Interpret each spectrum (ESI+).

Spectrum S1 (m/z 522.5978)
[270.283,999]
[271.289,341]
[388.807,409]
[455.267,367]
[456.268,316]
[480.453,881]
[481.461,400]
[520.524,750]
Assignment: Best ion formula, uncertain: C36H76N+. Eluted at 11.0 min.

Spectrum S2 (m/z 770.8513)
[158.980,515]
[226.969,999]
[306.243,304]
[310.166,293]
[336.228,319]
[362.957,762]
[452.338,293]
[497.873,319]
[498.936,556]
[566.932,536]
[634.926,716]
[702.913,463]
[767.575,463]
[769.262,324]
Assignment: Likely salt cluster ion: C11H7O18F6Na10+. This scan alone may not settle the call. Eluted at 10.7 min.

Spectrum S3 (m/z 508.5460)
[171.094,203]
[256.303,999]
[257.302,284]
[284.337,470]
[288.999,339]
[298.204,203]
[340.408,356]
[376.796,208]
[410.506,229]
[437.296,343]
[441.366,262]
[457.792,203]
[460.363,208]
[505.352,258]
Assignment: Best ion formula, uncertain: C34H70NO+. Some main peaks are unassigned, so the spectrum may be mixed. Eluted at 11.8 min.

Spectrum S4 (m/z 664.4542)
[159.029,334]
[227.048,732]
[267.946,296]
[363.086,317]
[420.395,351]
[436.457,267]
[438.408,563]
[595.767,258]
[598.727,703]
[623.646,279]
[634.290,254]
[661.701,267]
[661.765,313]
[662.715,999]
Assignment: Best ion formula, uncertain: C42H64O4P+. The selected precursor is its M+1 isotope peak. Eluted at 11.5 min.

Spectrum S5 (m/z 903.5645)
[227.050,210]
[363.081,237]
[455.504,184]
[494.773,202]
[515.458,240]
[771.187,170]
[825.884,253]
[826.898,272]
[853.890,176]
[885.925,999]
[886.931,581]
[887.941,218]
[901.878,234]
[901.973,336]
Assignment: Best ion formula, uncertain: C55H75N4O7+. This scan alone may not settle the call. Some main peaks are unassigned, so the spectrum may be mixed. Eluted at 11.2 min.

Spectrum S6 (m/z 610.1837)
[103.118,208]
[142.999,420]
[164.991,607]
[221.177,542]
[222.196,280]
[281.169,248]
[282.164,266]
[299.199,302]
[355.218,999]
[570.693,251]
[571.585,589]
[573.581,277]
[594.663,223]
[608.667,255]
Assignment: Best ion formula, uncertain: C27H32NO15+. This scan alone may not settle the call. Eluted at 11.2 min.

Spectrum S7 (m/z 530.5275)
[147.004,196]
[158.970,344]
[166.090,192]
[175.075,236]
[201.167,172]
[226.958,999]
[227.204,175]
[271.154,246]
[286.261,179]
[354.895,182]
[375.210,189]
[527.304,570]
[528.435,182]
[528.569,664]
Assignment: Best ion formula, uncertain: C34H69NNaO+. This ion alone may not settle the call. Eluted at 11.8 min.

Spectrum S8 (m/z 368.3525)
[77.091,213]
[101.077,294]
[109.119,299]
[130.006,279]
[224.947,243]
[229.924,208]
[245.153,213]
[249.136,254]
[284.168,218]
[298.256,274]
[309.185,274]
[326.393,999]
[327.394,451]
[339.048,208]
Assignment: Best ion formula, uncertain: C23H46NO2+. This scan alone may not settle the call. Eluted at 11.1 min.

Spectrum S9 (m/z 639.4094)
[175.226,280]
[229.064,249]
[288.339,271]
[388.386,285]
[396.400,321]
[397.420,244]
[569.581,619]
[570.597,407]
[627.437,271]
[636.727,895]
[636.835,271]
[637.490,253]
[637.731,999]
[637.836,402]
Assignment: Best ion formula, uncertain: C33H60NaO10+. This scan alone may not settle the call. Eluted at 11.4 min.

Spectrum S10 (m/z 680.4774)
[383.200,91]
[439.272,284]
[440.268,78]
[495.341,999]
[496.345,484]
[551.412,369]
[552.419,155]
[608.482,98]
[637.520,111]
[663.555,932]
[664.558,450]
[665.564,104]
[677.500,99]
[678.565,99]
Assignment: Best ion formula, uncertain: C42H67NO4P+. This scan alone may not settle the call. Eluted at 11.7 min.

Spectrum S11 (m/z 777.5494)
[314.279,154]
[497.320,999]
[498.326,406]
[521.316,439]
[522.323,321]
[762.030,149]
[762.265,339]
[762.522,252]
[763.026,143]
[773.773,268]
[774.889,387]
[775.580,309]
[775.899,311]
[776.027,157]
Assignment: Best ion formula, uncertain: C43H79NaO8P+. This ion alone may not settle the call. Eluted at 12.4 min.

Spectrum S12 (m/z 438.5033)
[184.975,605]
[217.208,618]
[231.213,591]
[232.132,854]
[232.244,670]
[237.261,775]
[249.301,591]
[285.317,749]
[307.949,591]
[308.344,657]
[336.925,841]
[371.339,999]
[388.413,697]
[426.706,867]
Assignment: Best ion formula, uncertain: C30H64N+. This scan alone may not settle the call. Eluted at 11.3 min.

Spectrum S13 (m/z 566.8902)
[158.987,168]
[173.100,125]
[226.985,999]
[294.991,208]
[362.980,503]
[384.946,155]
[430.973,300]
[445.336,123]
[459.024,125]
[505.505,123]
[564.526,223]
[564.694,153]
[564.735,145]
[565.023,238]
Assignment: Reads as inorganic or metal-containing ion. This scan alone may not settle the call. Eluted at 11.1 min.

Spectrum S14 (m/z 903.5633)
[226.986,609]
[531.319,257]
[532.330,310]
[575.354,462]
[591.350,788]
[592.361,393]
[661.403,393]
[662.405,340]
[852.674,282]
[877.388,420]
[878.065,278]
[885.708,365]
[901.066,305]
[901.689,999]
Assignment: Best ion formula, uncertain: C55H75N4O7+. This scan alone may not settle the call. Eluted at 12.2 min.

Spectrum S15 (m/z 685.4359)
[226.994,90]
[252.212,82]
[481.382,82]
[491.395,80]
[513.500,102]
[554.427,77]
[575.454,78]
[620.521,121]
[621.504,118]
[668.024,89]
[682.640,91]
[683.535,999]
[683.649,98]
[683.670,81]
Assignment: The ion is C42H63NaO4P+. This ion alone may not settle the call. Some main peaks are unassigned, so the spectrum may be mixed. Eluted at 12.4 min.

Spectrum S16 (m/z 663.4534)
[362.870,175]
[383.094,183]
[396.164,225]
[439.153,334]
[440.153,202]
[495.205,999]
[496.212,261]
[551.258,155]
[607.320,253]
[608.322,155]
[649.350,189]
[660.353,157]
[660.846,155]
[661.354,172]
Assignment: Best ion formula, uncertain: C42H64O4P+. This scan alone may not settle the call. Some main peaks are unassigned, so the spectrum may be mixed. Eluted at 11.7 min.

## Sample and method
Species: Cyanobacteria
Acquired on: maXis
Preparation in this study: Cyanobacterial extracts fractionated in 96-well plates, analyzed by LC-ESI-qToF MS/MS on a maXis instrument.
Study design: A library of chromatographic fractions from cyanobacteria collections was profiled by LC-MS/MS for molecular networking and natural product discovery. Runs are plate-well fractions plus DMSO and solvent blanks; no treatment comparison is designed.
Run details: method: LC-ESI-qToF MS/MS, maXis
Title: Cyanobacteria
